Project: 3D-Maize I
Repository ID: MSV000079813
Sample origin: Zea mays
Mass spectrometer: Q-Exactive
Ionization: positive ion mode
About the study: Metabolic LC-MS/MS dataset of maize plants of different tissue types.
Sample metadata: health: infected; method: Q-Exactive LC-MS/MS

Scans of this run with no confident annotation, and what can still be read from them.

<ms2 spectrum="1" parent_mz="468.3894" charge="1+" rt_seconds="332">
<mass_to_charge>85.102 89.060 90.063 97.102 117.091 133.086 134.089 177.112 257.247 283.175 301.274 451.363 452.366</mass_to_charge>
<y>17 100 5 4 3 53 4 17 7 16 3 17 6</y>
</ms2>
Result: Ion C24H54NO7+, likely [M+NH4]+ of C24H50O7; structure open. Likely class: Organooxygen compounds.
Fragment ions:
  m/z 451.363 C24H51O7+
  m/z 283.175 C12H27O7+
  m/z 257.247 C16H33O2+
  m/z 85.102 C6H13+
Structure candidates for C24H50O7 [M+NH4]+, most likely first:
  Hexaethylene glycol monododecyl ether, CCCCCCCCCCCCOCCOCCOCCOCCOCCOCCO 38%
  CCCCCCCCCCC(C)OCCOCCOCCOCCOCCOCCO (in silico) 5%
  something else 57%

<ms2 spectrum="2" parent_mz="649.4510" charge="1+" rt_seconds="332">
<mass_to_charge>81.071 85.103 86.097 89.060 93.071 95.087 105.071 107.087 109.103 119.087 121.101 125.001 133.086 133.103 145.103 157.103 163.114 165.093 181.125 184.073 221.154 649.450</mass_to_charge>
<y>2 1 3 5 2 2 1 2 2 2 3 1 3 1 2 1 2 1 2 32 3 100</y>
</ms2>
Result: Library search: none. Formula: undetermined. By mass alone: 121.101 C9H13+, 89.060 C4H9O2+, 86.097 C5H12N+. Commonly read as 89.060 (polyethylene glycol unit), though other structures fit.

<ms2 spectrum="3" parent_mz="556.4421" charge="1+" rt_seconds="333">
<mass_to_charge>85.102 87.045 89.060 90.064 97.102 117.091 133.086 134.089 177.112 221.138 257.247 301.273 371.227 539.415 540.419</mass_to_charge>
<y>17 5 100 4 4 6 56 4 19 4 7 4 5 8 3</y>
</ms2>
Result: [M+NH4]+ of C28H58O9; a weak lead is Octaethylene glycol monododecyl ether, CCCCCCCCCCCCOCCOCCOCCOCCOCCOCCOCCOCCO or something close to it. Likely class: Organooxygen compounds.
Fragment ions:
  m/z 539.415 C28H59O9+
  m/z 371.227 C16H35O9+
  m/z 257.247 C16H33O2+
  m/z 177.112 C8H17O4+
  m/z 133.086 C6H13O3+
  m/z 117.091 C6H13O2+
  m/z 89.060 C4H9O2+
  m/z 87.045 C4H7O2+
  m/z 85.102 C6H13+
Structure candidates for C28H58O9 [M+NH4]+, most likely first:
  Octaethylene glycol monododecyl ether, CCCCCCCCCCCCOCCOCCOCCOCCOCCOCCOCCOCCO 58%
  something else 42%

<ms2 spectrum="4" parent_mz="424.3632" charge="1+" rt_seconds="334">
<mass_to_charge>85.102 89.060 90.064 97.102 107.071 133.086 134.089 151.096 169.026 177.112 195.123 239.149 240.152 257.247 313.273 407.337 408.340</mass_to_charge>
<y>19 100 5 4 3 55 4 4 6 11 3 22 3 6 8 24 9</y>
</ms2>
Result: [M+NH4]+ of C22H46O6; probably Laureth-5, CCCCCCCCCCCCOCCOCCOCCOCCOCCO or a near isomer. Likely class: Organooxygen compounds.
Fragment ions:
  m/z 407.337 C22H47O6+
  m/z 313.273 C19H37O3+
  m/z 239.149 C10H23O6+
  m/z 151.096 C6H15O4+
  m/z 85.102 C6H13+
Structure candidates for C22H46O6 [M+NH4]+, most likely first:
  Laureth-5, CCCCCCCCCCCCOCCOCCOCCOCCOCCO 81%
  something else 19%

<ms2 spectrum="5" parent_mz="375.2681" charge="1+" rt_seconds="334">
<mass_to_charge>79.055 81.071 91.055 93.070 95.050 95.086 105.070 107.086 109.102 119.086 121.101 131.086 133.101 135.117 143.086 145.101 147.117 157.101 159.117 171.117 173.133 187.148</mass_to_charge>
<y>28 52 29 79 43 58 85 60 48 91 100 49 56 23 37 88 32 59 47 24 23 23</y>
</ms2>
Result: Tentative composition C27H35O+.
Fragment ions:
  m/z 187.148 C14H19+
  m/z 173.133 C13H17+
  m/z 171.117 C13H15+
  m/z 159.117 C12H15+
  m/z 157.101 C12H13+
  m/z 147.117 C11H15+
  m/z 145.101 C11H13+
  m/z 143.086 C11H11+
  m/z 135.117 C10H15+
  m/z 133.101 C10H13+
  m/z 131.086 C10H11+
  m/z 121.101 C9H13+
  m/z 119.086 C9H11+
  m/z 109.102 C8H13+
  m/z 107.086 C8H11+
  m/z 105.070 C8H9+
  m/z 95.086 C7H11+
  m/z 95.050 C6H7O+
  m/z 93.070 C7H9+
  m/z 91.055 C7H7+
  m/z 81.071 C6H9+
  m/z 79.055 C6H7+
Structure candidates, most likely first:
  3-hydroxy-10'-apo-alpha-carotenal, CC(C=CC=O)=CC=CC=C(C)C=CC=C(C)C=CC1C(C)=CC(O)CC1(C)C as [M+H-H2O]+ 13%
  CC(C=CC=O)=CC=CC=C(C)C=CC=C(C)C=CC1C(C)=CC=CC1(C)C as [M+H]+ (in silico) 9%
  something else 78%

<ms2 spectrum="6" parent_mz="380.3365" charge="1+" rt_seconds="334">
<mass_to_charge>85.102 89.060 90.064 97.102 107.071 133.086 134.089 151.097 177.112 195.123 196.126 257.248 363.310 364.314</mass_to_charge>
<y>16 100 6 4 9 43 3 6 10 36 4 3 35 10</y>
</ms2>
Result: [M+NH4]+ of C20H42O5; probably 3,6,9,12-Tetraoxatetracosan-1-ol, CCCCCCCCCCCCOCCOCCOCCOCCO or a near isomer. Likely class: Organooxygen compounds.
Fragment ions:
  m/z 363.310 C20H43O5+
  m/z 195.123 C8H19O5+
  m/z 151.097 C6H15O4+
  m/z 107.071 C4H11O3+
  m/z 85.102 C6H13+
Structure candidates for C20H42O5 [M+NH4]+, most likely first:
  3,6,9,12-Tetraoxatetracosan-1-ol, CCCCCCCCCCCCOCCOCCOCCOCCO 82%
  2-[2-[2-[2-(3-methylundecoxy)ethoxy]ethoxy]ethoxy]ethanol, CCCCCCCCC(C)CCOCCOCCOCCOCCO 6%
  something else 12%

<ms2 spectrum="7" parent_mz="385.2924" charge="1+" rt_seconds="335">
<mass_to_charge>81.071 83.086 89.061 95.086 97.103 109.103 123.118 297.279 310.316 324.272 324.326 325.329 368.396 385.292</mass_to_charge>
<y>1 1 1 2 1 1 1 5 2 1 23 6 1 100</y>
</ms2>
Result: Composition C20H42NaO5+; not identified further. Another ion of the same compound would help confirm this.

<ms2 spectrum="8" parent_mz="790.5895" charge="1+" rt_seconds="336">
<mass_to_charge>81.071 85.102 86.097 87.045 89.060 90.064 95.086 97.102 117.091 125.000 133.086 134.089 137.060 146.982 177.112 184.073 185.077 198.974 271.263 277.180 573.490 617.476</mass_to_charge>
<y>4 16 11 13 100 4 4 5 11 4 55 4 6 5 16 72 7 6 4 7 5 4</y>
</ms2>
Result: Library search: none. Formula: undetermined. By mass alone: 117.091 C6H13O2+, 97.102 C7H13+, 89.060 C4H9O2+, 87.045 C4H7O2+, 86.097 C5H12N+, 85.102 C6H13+. Commonly read as 89.060 (polyethylene glycol unit), though other structures fit.
